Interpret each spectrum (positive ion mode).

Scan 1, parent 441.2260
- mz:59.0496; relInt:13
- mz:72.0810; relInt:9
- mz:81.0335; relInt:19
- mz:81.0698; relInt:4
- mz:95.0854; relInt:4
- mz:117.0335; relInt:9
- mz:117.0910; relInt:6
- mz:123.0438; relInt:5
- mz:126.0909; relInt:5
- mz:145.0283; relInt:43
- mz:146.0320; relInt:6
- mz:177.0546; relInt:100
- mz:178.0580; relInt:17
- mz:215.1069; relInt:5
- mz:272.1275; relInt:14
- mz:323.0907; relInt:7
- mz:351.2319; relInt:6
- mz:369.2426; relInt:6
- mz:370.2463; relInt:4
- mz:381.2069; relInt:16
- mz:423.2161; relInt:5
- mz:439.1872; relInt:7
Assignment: Likely formula C26H32O6 ([M+H]+, ion C26H33O6+). Estimated probability 0.82. Eluted at 251 s.
Assigned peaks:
59.0496 C3H7O+
81.0335 C5H5O+
81.0698 C6H9+
95.0854 C7H11+
117.0335 C8H5O+
117.0910 C6H13O2+
123.0438 C7H7O2+
145.0283 C9H5O2+
177.0546 C10H9O3+
215.1069 C14H15O2+
351.2319 C24H31O2+ (loss of C2H2O4)
369.2426 C24H33O3+ (loss of C2O3)
381.2069 C24H29O4+ (loss of C2H4O2)
423.2161 C26H31O5+ (loss of H2O)

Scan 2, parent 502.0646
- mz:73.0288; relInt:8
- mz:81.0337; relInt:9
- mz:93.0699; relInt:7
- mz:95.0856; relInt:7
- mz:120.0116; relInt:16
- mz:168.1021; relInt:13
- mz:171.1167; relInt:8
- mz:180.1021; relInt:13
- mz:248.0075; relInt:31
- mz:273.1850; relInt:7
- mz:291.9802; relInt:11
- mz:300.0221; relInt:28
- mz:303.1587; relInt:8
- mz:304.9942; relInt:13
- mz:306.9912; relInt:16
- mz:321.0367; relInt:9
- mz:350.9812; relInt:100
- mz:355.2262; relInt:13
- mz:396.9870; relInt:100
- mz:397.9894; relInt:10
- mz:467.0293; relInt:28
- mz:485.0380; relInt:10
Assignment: Neutral losses: H2O + NH3 to 467.0293. Fragments with one fitting formula: 171.1167 C13H15+, 95.0856 C7H11+, 93.0699 C7H9+, 81.0337 C5H5O+, 73.0288 C3H5O2+. Eluted at 253 s.

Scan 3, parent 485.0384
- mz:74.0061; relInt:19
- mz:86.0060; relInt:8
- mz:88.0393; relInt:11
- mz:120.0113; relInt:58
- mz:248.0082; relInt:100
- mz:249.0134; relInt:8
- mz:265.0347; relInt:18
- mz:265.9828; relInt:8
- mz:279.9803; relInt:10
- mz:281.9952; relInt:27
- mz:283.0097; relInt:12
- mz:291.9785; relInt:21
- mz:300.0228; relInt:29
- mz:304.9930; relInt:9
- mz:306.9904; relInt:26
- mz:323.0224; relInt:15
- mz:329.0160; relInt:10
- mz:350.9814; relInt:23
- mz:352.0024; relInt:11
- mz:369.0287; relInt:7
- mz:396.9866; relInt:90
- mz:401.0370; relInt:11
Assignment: Fragments with one fitting formula: 88.0393 C3H6NO2+. Eluted at 254 s.

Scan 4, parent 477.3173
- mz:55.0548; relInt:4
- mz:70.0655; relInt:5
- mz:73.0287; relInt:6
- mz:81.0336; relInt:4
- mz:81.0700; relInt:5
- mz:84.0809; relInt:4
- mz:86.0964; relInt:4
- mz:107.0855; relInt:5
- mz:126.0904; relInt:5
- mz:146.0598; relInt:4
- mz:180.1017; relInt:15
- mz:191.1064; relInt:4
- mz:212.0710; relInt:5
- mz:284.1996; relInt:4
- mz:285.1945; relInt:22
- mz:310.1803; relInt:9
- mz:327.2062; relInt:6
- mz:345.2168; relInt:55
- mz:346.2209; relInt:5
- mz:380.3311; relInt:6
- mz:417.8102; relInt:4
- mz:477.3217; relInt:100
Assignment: Fragments with one fitting formula: 107.0855 C8H11+, 86.0964 C5H12N+, 84.0809 C5H10N+, 81.0700 C6H9+, 81.0336 C5H5O+, 73.0287 C3H5O2+, 70.0655 C4H8N+, 55.0548 C4H7+. Eluted at 255 s.

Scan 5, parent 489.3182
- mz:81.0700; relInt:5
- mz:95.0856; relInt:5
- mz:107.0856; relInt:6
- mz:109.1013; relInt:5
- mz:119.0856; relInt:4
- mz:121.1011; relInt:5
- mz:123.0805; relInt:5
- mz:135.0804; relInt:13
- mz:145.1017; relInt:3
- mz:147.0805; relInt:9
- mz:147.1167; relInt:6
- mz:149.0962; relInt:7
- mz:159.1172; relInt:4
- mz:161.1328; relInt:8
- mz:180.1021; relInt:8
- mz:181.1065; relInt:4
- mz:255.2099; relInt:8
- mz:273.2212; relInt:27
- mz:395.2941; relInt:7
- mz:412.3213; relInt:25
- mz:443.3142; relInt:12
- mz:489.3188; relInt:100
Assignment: Neutral losses: CH2O2 to 443.3142. Fragments with one fitting formula: 161.1328 C12H17+, 159.1172 C12H15+, 149.0962 C10H13O+, 147.1167 C11H15+, 145.1017 C11H13+, 135.0804 C9H11O+, 123.0805 C8H11O+, 121.1011 C9H13+, 119.0856 C9H11+, 109.1013 C8H13+, 107.0856 C8H11+, 95.0856 C7H11+, 81.0700 C6H9+. Eluted at 255 s.

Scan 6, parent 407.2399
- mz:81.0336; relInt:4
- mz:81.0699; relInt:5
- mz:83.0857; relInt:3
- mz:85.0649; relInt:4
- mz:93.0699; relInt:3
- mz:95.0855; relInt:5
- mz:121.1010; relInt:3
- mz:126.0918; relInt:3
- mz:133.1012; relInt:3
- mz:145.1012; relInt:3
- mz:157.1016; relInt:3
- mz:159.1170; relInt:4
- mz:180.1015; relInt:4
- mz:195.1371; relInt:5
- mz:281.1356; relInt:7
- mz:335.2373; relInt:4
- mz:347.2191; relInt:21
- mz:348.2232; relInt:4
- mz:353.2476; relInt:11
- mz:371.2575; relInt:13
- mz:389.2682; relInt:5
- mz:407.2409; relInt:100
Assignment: Best ion formula, uncertain: C21H36NaO6+. Estimated probability 0.61. Eluted at 256 s.
Assigned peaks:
81.0336 C5H5O+
81.0699 C6H9+
83.0857 C6H11+
85.0649 C5H9O+
93.0699 C7H9+
95.0855 C7H11+
121.1010 C9H13+
133.1012 C10H13+
145.1012 C11H13+
157.1016 C12H13+
159.1170 C12H15+
195.1371 C12H19O2+
281.1356 C13H22NaO5+ (loss of C8H14O)
347.2191 C19H32NaO4+ (loss of C2H4O2)
407.2409 C21H36NaO6+ precursor

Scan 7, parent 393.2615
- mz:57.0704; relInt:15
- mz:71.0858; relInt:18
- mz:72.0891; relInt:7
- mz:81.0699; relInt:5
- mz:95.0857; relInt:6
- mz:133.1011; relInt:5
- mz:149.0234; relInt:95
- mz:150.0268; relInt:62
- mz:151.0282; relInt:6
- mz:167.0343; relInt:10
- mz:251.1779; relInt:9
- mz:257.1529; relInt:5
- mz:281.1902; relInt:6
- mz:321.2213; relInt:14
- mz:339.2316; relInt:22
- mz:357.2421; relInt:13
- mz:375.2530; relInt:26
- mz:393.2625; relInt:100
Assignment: Neutral losses: 2 H2O to 357.2421, 3 H2O to 339.2316. Fragments with one fitting formula: 133.1011 C10H13+, 95.0857 C7H11+, 81.0699 C6H9+, 71.0858 C5H11+, 57.0704 C4H9+. Eluted at 257 s.

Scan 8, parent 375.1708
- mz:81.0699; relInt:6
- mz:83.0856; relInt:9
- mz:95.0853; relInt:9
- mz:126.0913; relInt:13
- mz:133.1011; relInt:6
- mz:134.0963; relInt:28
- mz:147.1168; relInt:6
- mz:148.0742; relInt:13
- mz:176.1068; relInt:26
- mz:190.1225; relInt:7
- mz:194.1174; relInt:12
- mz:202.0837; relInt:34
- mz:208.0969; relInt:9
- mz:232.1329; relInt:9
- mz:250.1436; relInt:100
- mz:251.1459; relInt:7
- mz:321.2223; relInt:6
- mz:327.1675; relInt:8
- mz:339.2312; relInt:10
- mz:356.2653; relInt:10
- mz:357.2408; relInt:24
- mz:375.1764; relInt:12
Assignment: Fragments with one fitting formula: 147.1168 C11H15+, 134.0963 C9H12N+, 133.1011 C10H13+, 126.0913 C7H12NO+, 95.0853 C7H11+, 83.0856 C6H11+, 81.0699 C6H9+. Eluted at 260 s.

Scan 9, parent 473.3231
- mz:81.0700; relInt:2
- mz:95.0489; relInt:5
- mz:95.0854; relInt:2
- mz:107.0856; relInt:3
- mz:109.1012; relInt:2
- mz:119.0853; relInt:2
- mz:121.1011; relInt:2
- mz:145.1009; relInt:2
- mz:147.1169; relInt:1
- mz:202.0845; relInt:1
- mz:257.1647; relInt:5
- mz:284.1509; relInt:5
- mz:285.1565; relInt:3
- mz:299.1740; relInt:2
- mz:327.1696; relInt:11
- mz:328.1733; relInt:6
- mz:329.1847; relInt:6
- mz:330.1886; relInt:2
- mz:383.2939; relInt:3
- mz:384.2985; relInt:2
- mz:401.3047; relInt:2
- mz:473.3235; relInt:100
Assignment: Composition C27H46NaO5+; not identified further. Another ion of the same compound would help confirm this. Eluted at 263 s.

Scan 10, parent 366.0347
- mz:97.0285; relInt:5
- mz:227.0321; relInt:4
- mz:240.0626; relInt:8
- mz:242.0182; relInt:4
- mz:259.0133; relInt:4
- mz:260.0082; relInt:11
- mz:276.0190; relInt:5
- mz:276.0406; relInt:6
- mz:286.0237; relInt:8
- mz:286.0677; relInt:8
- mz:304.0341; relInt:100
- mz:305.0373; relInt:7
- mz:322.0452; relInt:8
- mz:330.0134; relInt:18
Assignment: Neutral losses: 2 H2O to 330.0134. Fragments with one fitting formula: 97.0285 C5H5O2+. Formula candidates: C13H14NNaO8P+, score 0.15. Eluted at 263 s.

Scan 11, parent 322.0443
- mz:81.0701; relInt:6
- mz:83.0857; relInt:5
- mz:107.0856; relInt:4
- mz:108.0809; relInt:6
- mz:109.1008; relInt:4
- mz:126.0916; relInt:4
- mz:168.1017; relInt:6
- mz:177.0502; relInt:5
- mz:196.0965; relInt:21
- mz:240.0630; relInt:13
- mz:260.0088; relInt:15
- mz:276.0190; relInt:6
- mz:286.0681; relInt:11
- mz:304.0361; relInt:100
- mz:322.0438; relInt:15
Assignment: Neutral losses: HCl to 286.0681. Fragments with one fitting formula: 108.0809 C7H10N+, 81.0701 C6H9+. Formula candidates: C13H14ClNNaO5+, score 0.33. Eluted at 263 s.

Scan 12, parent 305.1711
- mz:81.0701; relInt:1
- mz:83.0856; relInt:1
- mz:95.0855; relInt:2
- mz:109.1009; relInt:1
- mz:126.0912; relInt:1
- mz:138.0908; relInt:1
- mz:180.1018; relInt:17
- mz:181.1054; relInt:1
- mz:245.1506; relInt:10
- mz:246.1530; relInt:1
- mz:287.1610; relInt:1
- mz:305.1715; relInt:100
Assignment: Neutral losses: C2H4O2 to 245.1506. Fragments with one fitting formula: 126.0912 C7H12NO+, 109.1009 C8H13+, 95.0855 C7H11+, 83.0856 C6H11+, 81.0701 C6H9+. Formula candidates: C13H25N2O6+, score 0.31. Eluted at 264 s.

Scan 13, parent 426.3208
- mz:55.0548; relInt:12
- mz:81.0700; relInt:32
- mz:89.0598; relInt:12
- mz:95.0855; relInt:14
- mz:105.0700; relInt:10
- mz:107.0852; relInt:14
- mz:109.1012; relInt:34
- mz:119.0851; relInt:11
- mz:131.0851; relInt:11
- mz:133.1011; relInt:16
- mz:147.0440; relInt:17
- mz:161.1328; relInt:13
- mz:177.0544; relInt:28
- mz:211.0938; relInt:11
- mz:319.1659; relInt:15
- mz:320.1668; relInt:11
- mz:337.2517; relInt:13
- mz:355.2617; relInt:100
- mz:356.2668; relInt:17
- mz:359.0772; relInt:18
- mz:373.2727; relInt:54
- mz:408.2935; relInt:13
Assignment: Likely cholic acid, CC(CCC(=O)O)C1CCC2C3C(O)CC4CC(O)CCC4(C)C3CC(O)C12C or a close isomer (C24H40O5, [M+NH4]+). Estimated probability 0.89. Eluted at 266 s.
Assigned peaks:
55.0548 C4H7+
81.0700 C6H9+
95.0855 C7H11+
105.0700 C8H9+
107.0852 C8H11+
109.1012 C8H13+
119.0851 C9H11+
131.0851 C10H11+
133.1011 C10H13+
147.0440 C9H7O2+
161.1328 C12H17+
177.0544 C10H9O3+
337.2517 C24H33O+ (loss of H11NO4)
355.2617 C24H35O2+ (loss of H9NO3)
373.2727 C24H37O3+ (loss of 2 H2O + NH3)
Possible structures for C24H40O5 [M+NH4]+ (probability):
17% cholic acid, CC(CCC(=O)O)C1CCC2C3C(O)CC4CC(O)CCC4(C)C3CC(O)C12C
9% CC(CCC(=O)O)C1CCC2C3C(CCC12C)C1(C)CCC(O)CC1CC3(O)O
7% CC(CCC(=O)O)C1C(O)CC2C3C(O)CC4CCCCC4(C)C3CC(O)C21C
7% CC(CCC(=O)O)C1CC(O)C2C3CCC4CC(O)CCC4(C)C3C(O)CC12C
6% 3beta,5alpha,6beta-Trihydroxycholan-24-oic Acid, CC(CCC(=O)O)C1CCC2C3CC(O)C4(O)CC(O)CCC4(C)C3CCC12C
54% something else

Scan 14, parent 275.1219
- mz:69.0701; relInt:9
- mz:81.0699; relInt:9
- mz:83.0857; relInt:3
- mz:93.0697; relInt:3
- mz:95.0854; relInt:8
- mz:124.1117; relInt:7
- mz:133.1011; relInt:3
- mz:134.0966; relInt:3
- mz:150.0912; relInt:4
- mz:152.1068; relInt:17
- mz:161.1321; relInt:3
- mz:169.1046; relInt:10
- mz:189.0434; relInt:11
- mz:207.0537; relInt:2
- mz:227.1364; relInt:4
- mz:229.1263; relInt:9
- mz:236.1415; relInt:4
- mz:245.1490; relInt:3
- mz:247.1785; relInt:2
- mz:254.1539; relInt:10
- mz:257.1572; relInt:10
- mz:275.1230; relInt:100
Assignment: Fragments with one fitting formula: 161.1321 C12H17+, 150.0912 C9H12NO+, 134.0966 C9H12N+, 133.1011 C10H13+, 124.1117 C8H14N+, 95.0854 C7H11+, 93.0697 C7H9+, 83.0857 C6H11+, 81.0699 C6H9+, 69.0701 C5H9+. Eluted at 266 s.

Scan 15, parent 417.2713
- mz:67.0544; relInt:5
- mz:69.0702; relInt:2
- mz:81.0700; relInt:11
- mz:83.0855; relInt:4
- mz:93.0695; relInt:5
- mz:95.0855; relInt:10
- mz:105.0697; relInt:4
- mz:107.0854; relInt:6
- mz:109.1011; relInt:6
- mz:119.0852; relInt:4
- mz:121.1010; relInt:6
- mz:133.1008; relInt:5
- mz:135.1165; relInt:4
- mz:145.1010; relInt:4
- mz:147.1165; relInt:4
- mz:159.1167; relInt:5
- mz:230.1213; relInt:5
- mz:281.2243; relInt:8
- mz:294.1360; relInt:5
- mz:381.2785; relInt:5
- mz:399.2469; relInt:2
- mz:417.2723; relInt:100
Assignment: Likely formula C22H38N2O4 ([M+Na]+, ion C22H38N2NaO4+). Another ion of the same compound would help confirm this. Estimated probability 0.78. Eluted at 269 s.
Assigned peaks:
67.0544 C5H7+
69.0702 C5H9+
81.0700 C6H9+
83.0855 C6H11+
93.0695 C7H9+
95.0855 C7H11+
105.0697 C8H9+
107.0854 C8H11+
109.1011 C8H13+
119.0852 C9H11+
121.1010 C9H13+
133.1008 C10H13+
135.1165 C10H15+
145.1010 C11H13+
147.1165 C11H15+
159.1167 C12H15+
417.2723 C22H38N2NaO4+ precursor

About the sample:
Species: Homo sapiens
Instrument: Q Exactive
Preparation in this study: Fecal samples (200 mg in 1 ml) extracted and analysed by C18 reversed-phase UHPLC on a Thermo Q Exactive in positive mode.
Material: stool
Treatment: stored dry (no buffer)
Method: C18 RP UHPLC positive, Q Exactive
Dataset: Neurogerm Core buffer-stored samples.
